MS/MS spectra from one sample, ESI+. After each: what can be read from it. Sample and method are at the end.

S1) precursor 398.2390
85.0651 <1>
87.0442 <5> <C4H7O2+>
89.0598 <5> <C4H9O2+>
97.1013 <1>
99.0442 <2>
103.0390 <11> <C4H7O3+>
103.0754 <15> <C5H11O2+>
113.0597 <3>
115.0754 <2>
117.0547 <8> <C5H9O3+>
117.0911 <5> <C6H13O2+>
125.0961 <3>
131.0704 <100> <C6H11O3+>
133.0860 <4>
147.0653 <1>
161.1174 <1>
169.1224 <7> <C10H17O2+>
171.1024 <1>
175.1333 <1>
189.1122 <5> <C9H17O4+>
207.1228 <1>
235.1175 <1>
247.1537 <1>
251.1492 <1>
300.2900 <5>
363.2384 <3>
381.2105 <1>
What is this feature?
C17H36NO9+; most likely C17H32O9 as [M+NH4]+. No structure assigned. Class: Carboxylic acids and derivatives. Confidence 0.73. tR 6.0 min.

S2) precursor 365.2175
79.0545 <4>
81.0701 <35> <C6H9+>
83.0857 <8> <C6H11+>
87.0442 <29> <C4H7O2+>
89.0598 <53> <C4H9O2+>
93.0699 <1>
95.0491 <1>
95.0856 <2>
99.0442 <100> <C5H7O2+>
99.0805 <72> <C6H11O+>
105.0700 <1>
107.0704 <8> <C4H11O3+>
107.0855 <2>
109.0649 <1>
117.0547 <6> <C5H9O3+>
119.0707 <2>
119.0855 <1>
121.1013 <1>
123.0804 <1>
125.0963 <1>
135.0805 <1>
143.0704 <2>
143.1068 <5> <C8H15O2+>
153.0910 <2>
187.1330 <17> <C10H19O3+ loss of C7H14O5>
231.0287 <1>
233.0444 <3>
259.1543 <61> <C13H23O5+ loss of C4H10O3>
273.1487 <1>
301.1434 <2>
301.1800 <1>
319.1542 <1>
329.1382 <1>
329.1760 <1>
347.1498 <2>
347.1877 <1>
What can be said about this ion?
C17H33O8+; most likely C17H32O8 as [M+H]+. No structure assigned. Confidence 0.75. tR 6.0 min.

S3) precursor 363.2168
81.0701 <4> <C6H9+>
93.0700 <6> <C7H9+>
95.0856 <5> <C7H11+>
97.0649 <4> <C6H9O+>
105.0700 <7> <C8H9+>
107.0856 <6> <C8H11+>
119.0856 <5> <C9H11+>
121.0648 <11> <C8H9O+>
121.1013 <3> <C9H13+>
123.0805 <3> <C8H11O+>
131.0855 <3> <C10H11+>
133.1013 <4>
135.0806 <6> <C9H11O+>
135.1169 <3> <C10H15+>
145.1012 <8> <C11H13+>
147.0805 <6> <C10H11O+>
147.1168 <3> <C11H15+>
157.1014 <3> <C12H13+>
159.1171 <4> <C12H15+>
161.0963 <5> <C11H13O+>
163.1119 <60> <C11H15O+>
171.0806 <5> <C12H11O+ loss of C9H20O4>
171.1169 <10> <C13H15+ loss of C8H16O5>
173.0963 <4> <C12H13O+ loss of C9H18O4>
187.1118 <3> <C13H15O+ loss of C8H16O4>
227.1434 <4> <C16H19O+ loss of C5H12O4>
249.1647 <3> <C19H21+ loss of C2H10O5>
267.1745 <22> <C19H23O+ loss of C2H8O4>
285.1850 <16> <C19H25O2+ loss of C2H6O3>
291.1730 <3>
297.1849 <4> <C20H25O2+ loss of CH6O3>
301.1801 <3> <C19H25O3+ loss of C2H6O2>
309.1844 <5> <C21H25O2+ loss of 3 H2O>
327.1956 <6> <C21H27O3+ loss of 2 H2O>
345.2067 <9> <C21H29O4+ loss of H2O>
363.2173 <100> <precursor>
What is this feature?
C21H31O5+; most likely C21H30O5 as [M+H]+. No structure assigned. Confidence 0.98. tR 5.9 min.
Chance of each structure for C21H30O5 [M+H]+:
CC12CCC(=O)C=C1CCC1C2C(=O)CC2(C)C1CCC2(O)C(O)CO (16%)
CC(=O)C1C(O)C(O)C2C3CCC4=CC(=O)CCC4(C)C3C(O)CC12C (3%)
CC12CCC(=O)C=C1CCC1C2C(=O)CC2(C)C(C(O)CO)CCC12O (3%)
not listed (78%)

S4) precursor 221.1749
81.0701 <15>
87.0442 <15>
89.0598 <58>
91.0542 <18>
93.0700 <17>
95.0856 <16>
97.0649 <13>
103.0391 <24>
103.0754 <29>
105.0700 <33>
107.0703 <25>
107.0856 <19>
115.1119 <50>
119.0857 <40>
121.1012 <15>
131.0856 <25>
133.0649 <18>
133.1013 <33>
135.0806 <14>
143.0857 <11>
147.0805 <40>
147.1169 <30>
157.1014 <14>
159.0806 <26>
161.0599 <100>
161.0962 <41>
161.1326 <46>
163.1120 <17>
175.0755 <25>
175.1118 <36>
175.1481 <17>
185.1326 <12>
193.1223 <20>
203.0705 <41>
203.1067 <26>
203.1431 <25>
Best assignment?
C11H25O4+; most likely C11H24O4 as [M+H]+. No structure assigned. tR 6.2 min.

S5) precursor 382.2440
79.0544 <2>
81.0701 <24> <C6H9+>
83.0857 <6> <C6H11+>
87.0442 <22> <C4H7O2+>
89.0598 <38> <C4H9O2+>
97.0648 <1>
99.0441 <30> <C5H7O2+>
99.0805 <54> <C6H11O+>
107.0703 <6> <C4H11O3+>
115.0754 <4>
117.0546 <31> <C5H9O3+>
119.0703 <2>
131.0701 <1>
143.0703 <1>
143.1068 <3>
153.0910 <1>
171.1018 <1>
175.0966 <2>
187.1329 <27> <C10H19O3+ loss of C7H17NO5>
249.1698 <3>
259.1542 <100>
293.1960 <3>
365.2173 <7> <C17H33O8+ loss of NH3>
What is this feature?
C17H36NO8+; most likely C17H32O8 as [M+NH4]+. No structure assigned. Confidence 0.94. tR 6.0 min.

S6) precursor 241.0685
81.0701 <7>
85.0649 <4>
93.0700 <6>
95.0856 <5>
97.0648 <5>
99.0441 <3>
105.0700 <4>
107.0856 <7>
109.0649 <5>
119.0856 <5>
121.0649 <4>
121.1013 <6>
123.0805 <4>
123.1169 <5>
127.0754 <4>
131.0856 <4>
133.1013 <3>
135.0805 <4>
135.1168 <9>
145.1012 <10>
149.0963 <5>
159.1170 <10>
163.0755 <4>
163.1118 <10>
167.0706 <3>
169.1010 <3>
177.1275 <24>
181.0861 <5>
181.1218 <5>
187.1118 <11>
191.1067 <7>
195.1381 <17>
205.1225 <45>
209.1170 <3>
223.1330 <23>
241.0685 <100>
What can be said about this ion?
Best ion formula, uncertain: C9H14NaO6+. This spectrum alone may not be enough to confirm it. Much of the strong signal is not assigned to this ion. tR 5.9 min.

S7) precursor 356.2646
83.0857 <3>
87.0442 <2>
89.0598 <100> <C4H9O2+>
101.0962 <15> <C6H13O+>
107.0705 <1>
117.0911 <3>
133.0860 <44>
145.1224 <24> <C8H17O2+>
177.1123 <14> <C8H17O4+ loss of C8H21NO3>
189.1487 <8> <C10H21O3+ loss of C6H17NO4>
195.1227 <1>
221.1388 <1>
239.1486 <1>
251.1862 <1>
283.1753 <6> <C12H27O7+ loss of C4H11N>
295.2120 <2>
339.2382 <27> <C16H35O7+ loss of NH3>
Annotation?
[M+NH4]+ of C16H34O7, probably CCCCOCCOCCOCCOCCOCCOCCO. Confidence 0.70. tR 6.1 min.
Chance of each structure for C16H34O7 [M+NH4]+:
CCCCOCCOCCOCCOCCOCCOCCO (70%)
CC(C)COCCOCCOCCOCCOCCOCCO (3%)
not listed (27%)

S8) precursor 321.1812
81.0701 <5> <C6H9+>
93.0699 <3>
95.0856 <3>
97.0650 <3>
99.0441 <8> <C5H7O2+>
99.0806 <3>
107.0856 <3>
109.0650 <3>
109.1013 <2>
113.0598 <15> <C6H9O2+>
115.0755 <3>
119.0855 <3>
124.0759 <3>
133.1014 <2>
135.0805 <2>
136.0758 <12> <C8H10NO+ loss of C9H15NO3>
138.0914 <24> <C8H12NO+ loss of C9H13NO3>
145.1013 <2>
149.0963 <2>
152.0707 <18> <C8H10NO2+ loss of C9H15NO2>
164.0707 <100> <C9H10NO2+ loss of C8H15NO2>
184.0968 <3>
196.0970 <24> <C10H14NO3+ loss of C7H11NO>
215.1087 <3>
229.1227 <3>
243.1020 <2>
243.1382 <2>
257.1165 <2>
257.1541 <4>
258.1131 <2>
275.1292 <3>
275.1653 <3>
285.1493 <3>
289.1542 <5> <C16H21N2O3+ loss of CH4O>
303.1241 <3>
303.1605 <6>
Identity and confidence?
Best ion formula, uncertain: C17H25N2O4+. Confidence 0.60. tR 5.9 min.

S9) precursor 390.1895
89.0598 <1>
103.0754 <2>
107.0259 <31> <C4H8ClO+>
116.0708 <2>
117.0547 <100> <C5H9O3+>
133.0860 <1>
146.0812 <3>
151.0522 <23> <C6H12ClO2+>
161.0812 <9> <C7H13O4+>
195.0784 <11> <C8H16ClO3+ loss of C7H17NO5>
239.1052 <2>
249.1325 <1>
332.2136 <3>
348.2389 <2>
372.1791 <1>
373.1623 <3>
What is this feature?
[M+NH4]+ of C15H29ClO8; best candidate, uncertain: COC(=O)COCCOCCOCCOCCOCCOCCCl. Class: Carboxylic acids and derivatives. Confidence 0.65. tR 5.9 min.
Chance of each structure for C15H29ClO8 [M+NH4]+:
COC(=O)COCCOCCOCCOCCOCCOCCCl (65%)
O=C(O)CCOCCOCCOCCOCCOCCOCCCl (6%)
not listed (29%)

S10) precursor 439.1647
124.0758 <3>
151.0867 <2>
160.0526 <1>
169.0527 <4>
178.0780 <1>
180.0808 <7> <C13H10N+>
187.0634 <2>
190.0652 <3>
192.0812 <11> <C14H10N+>
196.0756 <1>
205.0753 <2>
206.0838 <6>
207.0918 <100> <C14H11N2+>
235.0980 <15> <C14H11N4+>
258.1028 <2>
322.1339 <2>
333.0908 <1>
339.1606 <2>
357.1714 <1>
375.1373 <6>
377.1279 <5> <C20H18ClN6+ loss of C2H6O2>
385.1772 <8> <C22H21N6O+ loss of H3ClO>
393.1479 <3>
403.1433 <1>
421.1525 <2>
439.1647 <1> <precursor>
Best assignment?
[M+H]+ of C22H23ClN6O2; a weak lead is CC(O)CCc1nc(Cl)c(CO)n1Cc1ccc(-c2ccccc2-c2nn[nH]n2)cc1 or something close to it. Confidence 0.52. tR 6.1 min.
Chance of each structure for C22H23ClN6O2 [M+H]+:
CC(O)CCc1nc(Cl)c(CO)n1Cc1ccc(-c2ccccc2-c2nn[nH]n2)cc1 (32%)
CCCC(O)c1nc(Cl)c(CO)n1Cc1ccc(-c2ccccc2-c2nn[nH]n2)cc1 (6%)
not listed (62%)

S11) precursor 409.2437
79.0544 <5> <C6H7+>
81.0701 <33> <C6H9+>
83.0857 <9> <C6H11+>
87.0442 <30> <C4H7O2+>
89.0598 <100> <C4H9O2+>
93.0699 <2>
95.0491 <2>
95.0858 <2>
99.0442 <66> <C5H7O2+>
99.0805 <51> <C6H11O+>
103.0393 <3>
103.0754 <2>
107.0703 <6> <C4H11O3+>
107.0855 <3>
109.0648 <3>
109.1012 <2>
113.0594 <2>
119.0856 <2>
121.1012 <2>
123.0808 <2>
125.0963 <2>
131.0702 <3>
133.0860 <73>
135.0805 <2>
143.1068 <10> <C8H15O2+>
147.0804 <2>
151.0967 <5> <C6H15O4+>
153.0912 <3>
155.1070 <2>
180.1017 <2>
187.1330 <14> <C10H19O3+>
215.1277 <8> <C11H19O4+ loss of C8H18O5>
231.1595 <5> <C12H23O4+ loss of C7H14O5>
259.1543 <40> <C13H23O5+ loss of C6H14O4>
303.1808 <22> <C15H27O6+ loss of C4H10O3>
391.1733 <2>
Identity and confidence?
C19H37O9+; most likely C19H36O9 as [M+H]+. No structure assigned. Confidence 0.80. tR 6.2 min.

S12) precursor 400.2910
83.0857 <4> <C6H11+>
87.0442 <3>
89.0598 <100> <C4H9O2+>
101.0962 <15> <C6H13O+>
103.0754 <2>
107.0703 <2>
117.0910 <5> <C6H13O2+>
130.0863 <1>
131.0703 <1>
133.0860 <45>
145.1224 <23> <C8H17O2+>
177.1122 <14> <C8H17O4+>
189.1486 <10> <C10H21O3+>
221.1382 <2>
239.1488 <1>
283.1751 <2>
295.2120 <1>
327.2016 <4>
339.2384 <1>
383.2643 <18> <C18H39O8+ loss of NH3>
Which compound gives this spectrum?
[M+NH4]+ of C18H38O8, probably CCCCOCCOCCOCCOCCOCCOCCOCCO. Class: Organooxygen compounds. Confidence 0.72. tR 6.2 min.
Chance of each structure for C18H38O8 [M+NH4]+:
CCCCOCCOCCOCCOCCOCCOCCOCCO (72%)
not listed (28%)

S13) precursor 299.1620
81.0701 <6> <C6H9+>
83.0858 <29> <C6H11+>
95.0856 <5> <C7H11+>
98.9843 <18> <H4O4P+>
101.0962 <44> <C6H13O+ loss of C6H15O5P>
105.0699 <5> <C8H9+ loss of C4H19O6P>
107.0856 <6> <C8H11+ loss of C4H17O6P>
109.1014 <5> <C8H13+ loss of C4H15O6P>
111.0808 <4> <C7H11O+ loss of C5H17O5P>
119.0858 <7> <C9H11+ loss of C3H17O6P>
121.1014 <4> <C9H13+ loss of C3H15O6P>
124.9999 <6> <C2H6O4P+ loss of C10H22O2>
133.1012 <6>
135.0806 <5> <C9H11O+ loss of C3H17O5P>
143.0106 <15> <C2H8O5P+ loss of C10H20O>
147.0807 <5> <C10H11O+ loss of C2H17O5P>
147.1169 <5> <C11H15+ loss of CH13O6P>
161.0961 <6> <C11H13O+ loss of CH15O5P>
175.1118 <5>
179.1065 <5> <C11H15O2+ loss of CH13O4P>
187.0869 <23>
189.1274 <5>
193.1226 <4> <C12H17O2+ loss of H11O4P>
199.0732 <79> <C6H16O5P+ loss of C6H12O>
203.1067 <7>
207.1012 <5>
207.1382 <5>
215.0819 <100>
217.1227 <5>
221.1173 <8>
235.1327 <6>
249.1118 <5>
254.2116 <6>
263.1275 <4>
263.1645 <5>
299.1657 <16>
Which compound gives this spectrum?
Best ion formula, uncertain: C12H28O6P+. Confidence 0.83. tR 6.1 min.

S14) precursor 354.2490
81.0702 <2>
87.0443 <5> <C4H7O2+>
89.0599 <11> <C4H9O2+>
95.0855 <2>
97.0649 <2>
99.0440 <3>
101.0599 <5> <C5H9O2+>
103.0391 <9> <C4H7O3+>
103.0754 <18> <C5H11O2+>
104.0707 <3>
107.0856 <2>
113.0596 <3>
115.0755 <5> <C6H11O2+>
117.0547 <51> <C5H9O3+>
117.0910 <4> <C6H13O2+>
129.0912 <2>
131.0704 <100> <C6H11O3+>
133.0860 <4>
145.0859 <3>
145.1223 <2>
155.1065 <3>
161.0812 <3>
189.0549 <5>
189.1122 <4>
207.1229 <2>
223.0953 <2>
273.1490 <2>
274.1441 <6>
291.1597 <2>
301.1436 <3>
309.1905 <4>
319.1173 <2>
319.1544 <4>
322.1298 <2>
322.1662 <3>
337.1642 <2>
What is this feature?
C16H36NO7+; most likely C16H32O7 as [M+NH4]+. No structure assigned. Confidence 0.76. tR 6.1 min.

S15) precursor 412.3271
81.0701 <2>
87.0443 <1>
89.0598 <2>
97.0649 <1>
99.0805 <5> <C6H11O+>
101.0962 <4>
115.0755 <10> <C6H11O2+>
117.0548 <2>
117.0911 <100> <C6H13O2+>
131.0706 <2>
133.0860 <2>
135.1018 <1>
157.1224 <3>
175.1330 <54> <C9H19O3+>
177.0548 <2>
178.0586 <1>
193.1435 <2>
233.1750 <17>
251.1857 <3>
291.2169 <2>
309.2279 <2>
367.2694 <34> <C18H39O7+ loss of C2H7N>
412.3228 <1> <precursor>
Identity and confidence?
Best ion formula, uncertain: C20H46NO7+. Confidence 0.59. tR 6.2 min.
Chance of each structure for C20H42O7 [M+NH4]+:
CCOCC(C)OCC(C)OCC(C)OCC(C)OCC(C)OCC(C)O (32%)
CCOC(C)COC(C)COC(C)COC(C)COC(C)COC(C)CO (15%)
not listed (53%)

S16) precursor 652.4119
83.0493 <5> <C5H7O+>
85.0286 <3>
85.0651 <7> <C5H9O+>
87.0442 <44> <C4H7O2+>
89.0599 <100> <C4H9O2+>
95.0492 <9> <C6H7O+>
97.0649 <6> <C6H9O+>
99.0442 <41> <C5H7O2+>
101.0599 <16> <C5H9O2+>
103.0755 <19> <C5H11O2+>
109.0650 <3>
111.0441 <5> <C6H7O2+>
113.0597 <22> <C6H9O2+>
115.0753 <6> <C6H11O2+>
117.0547 <4>
117.0910 <6> <C6H13O2+>
125.0599 <24> <C7H9O2+>
127.0755 <4>
131.0704 <11> <C6H11O3+>
133.0860 <48>
137.0599 <6> <C8H9O2+>
143.0704 <77> <C7H11O3+>
145.0865 <6> <C7H13O3+>
147.1017 <6> <C7H15O3+>
155.0701 <6> <C8H11O3+>
157.0863 <3>
175.0968 <6> <C8H15O4+>
177.1126 <7> <C8H17O4+>
187.0961 <3>
199.0965 <3>
231.1233 <3>
275.1491 <5> <C13H23O6+>
507.2772 <3>
524.3060 <4>
539.3063 <22> <C25H47O12+ loss of C3H15NO3>
652.4164 <17> <precursor>
Best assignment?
[M+NH4]+ of C28H58O15; a weak lead is HO-PEG14-OH, OCCOCCOCCOCCOCCOCCOCCOCCOCCOCCOCCOCCOCCOCCO or something close to it. Confidence 0.51. tR 6.1 min.

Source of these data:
Source given for the study: environmental samples
Acquired on: Q Exactive
Study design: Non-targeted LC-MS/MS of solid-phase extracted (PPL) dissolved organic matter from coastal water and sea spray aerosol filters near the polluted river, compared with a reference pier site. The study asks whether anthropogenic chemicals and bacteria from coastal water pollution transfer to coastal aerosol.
Sample: material: coastal water dissolved organic matter (PPL extract)
Data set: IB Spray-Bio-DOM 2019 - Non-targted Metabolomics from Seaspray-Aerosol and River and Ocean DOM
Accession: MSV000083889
